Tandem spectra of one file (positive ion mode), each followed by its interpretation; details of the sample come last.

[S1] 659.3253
# 0-10%
204.0786 215.1400 [C10H19N2O3+] 270.1440 [C12H20N3O4+] 383.1114 459.6920 606.1464 609.1500
# 10-30%
138.0542 [C7H8NO2+] 139.0532 [C11H7+] 159.0857 168.0629 183.1499 [C10H19N2O+] 186.0899 203.0692 [C12H11O3+] 232.0992 269.1582 299.1227 [C13H19N2O6+] 317.1520 318.6916 320.2584 [C20H34NO2+] 334.1910 [C21H24N3O+] 344.1796 350.1366 380.9086 398.6575 402.2473 411.2204 429.2386 [C24H33N2O5+] 460.2675 482.7362 524.6530 538.2026
# 30-100%
231.0974 298.1352 316.1519 401.2354
Assignment: Ion formula probably C28H47N6O12+. Confidence 0.59. Retention 177 s.

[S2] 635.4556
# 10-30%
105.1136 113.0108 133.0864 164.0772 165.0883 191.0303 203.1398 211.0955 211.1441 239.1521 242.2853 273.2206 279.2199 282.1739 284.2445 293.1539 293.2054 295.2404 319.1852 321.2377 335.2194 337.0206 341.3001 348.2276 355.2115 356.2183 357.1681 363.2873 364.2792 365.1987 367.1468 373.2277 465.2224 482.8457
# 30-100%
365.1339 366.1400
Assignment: Low-mass fragments fit 133.0864 C6H13O3+, 105.1136 C3H13N4+. Possible markers: 133.0864 (polyethylene glycol unit). Formula: undetermined. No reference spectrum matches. Retention 392 s.

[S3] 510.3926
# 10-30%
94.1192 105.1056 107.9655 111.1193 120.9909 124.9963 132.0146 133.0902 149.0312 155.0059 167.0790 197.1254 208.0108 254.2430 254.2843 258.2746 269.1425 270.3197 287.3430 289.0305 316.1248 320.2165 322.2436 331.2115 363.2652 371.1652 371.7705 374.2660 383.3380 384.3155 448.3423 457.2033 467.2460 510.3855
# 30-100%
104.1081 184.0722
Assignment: C26H57NO6P+; most likely C26H56NO6P as [M+H]+. No structure assigned. Retention 426 s.

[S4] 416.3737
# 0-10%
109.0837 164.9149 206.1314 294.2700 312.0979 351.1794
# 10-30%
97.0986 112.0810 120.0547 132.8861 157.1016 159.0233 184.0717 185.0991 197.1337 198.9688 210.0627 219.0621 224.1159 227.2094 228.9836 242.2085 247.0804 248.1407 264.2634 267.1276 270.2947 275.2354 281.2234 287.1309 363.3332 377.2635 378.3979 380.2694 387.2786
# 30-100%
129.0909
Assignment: Ion formula probably C24H50NO4+. Much of the strong signal is not assigned to this ion. Retention 429 s.

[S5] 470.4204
# 0-10%
50.9678 123.1120 130.0689 130.0893 142.1171 143.1093 145.0874 153.0862 155.1046 158.0570 183.9890 189.1230 198.0191 205.1022 218.1184 242.2484 [C15H32NO+] 268.3274 272.1964 280.3004 [C19H38N+] 324.3266 [C21H42NO+] 367.2039 402.3772
# 10-30%
101.1192 104.0869 129.0906 [C7H13O2+] 215.1269 [C11H19O4+] 216.1319 227.2561 240.2785 244.2569 258.0697 271.1916 [C15H27O4+] 271.2463 288.1992 305.3291
# 30-100%
226.2518 [C15H32N+]
Assignment: Ion formula probably C28H56NO4+. Confidence 0.81. Retention 447 s.

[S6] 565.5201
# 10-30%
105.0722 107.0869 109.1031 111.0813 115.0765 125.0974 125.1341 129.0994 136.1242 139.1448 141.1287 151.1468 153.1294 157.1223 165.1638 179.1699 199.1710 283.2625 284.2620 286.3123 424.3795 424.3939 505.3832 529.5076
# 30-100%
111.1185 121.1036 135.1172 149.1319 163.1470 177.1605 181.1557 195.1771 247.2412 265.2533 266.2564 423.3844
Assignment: Composition C36H69O4+; not identified further. Retention 498 s.

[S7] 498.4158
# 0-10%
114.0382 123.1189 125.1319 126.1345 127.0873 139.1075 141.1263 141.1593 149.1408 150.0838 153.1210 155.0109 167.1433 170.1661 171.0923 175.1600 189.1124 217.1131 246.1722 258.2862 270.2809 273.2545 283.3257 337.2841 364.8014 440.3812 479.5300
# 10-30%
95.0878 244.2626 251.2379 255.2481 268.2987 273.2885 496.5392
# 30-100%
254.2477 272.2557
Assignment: Low-mass fragments fit 167.1433 C11H19O+, 127.0873 C6H11N2O+, 125.1319 C9H17+. Formula: undetermined. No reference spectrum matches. Retention 547 s.

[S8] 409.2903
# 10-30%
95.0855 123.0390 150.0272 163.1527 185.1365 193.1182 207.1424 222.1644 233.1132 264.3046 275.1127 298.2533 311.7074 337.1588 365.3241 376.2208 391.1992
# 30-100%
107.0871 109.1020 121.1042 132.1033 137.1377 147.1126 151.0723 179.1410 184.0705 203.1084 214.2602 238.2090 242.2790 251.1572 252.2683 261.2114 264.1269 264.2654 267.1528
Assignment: Low-mass fragments fit 147.1126 C6H15N2O2+, 109.1020 C8H13+, 95.0855 C7H11+. Formula: undetermined. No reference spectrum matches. Retention 549 s.

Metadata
Organism listed for the study: Pseudomonas aeruginosa group
MS platform: maXis
Sample metadata: setting: pH 5; material: sputum culture in artificial CF medium; health: cystic fibrosis
Dataset: WinCF pH Experiments
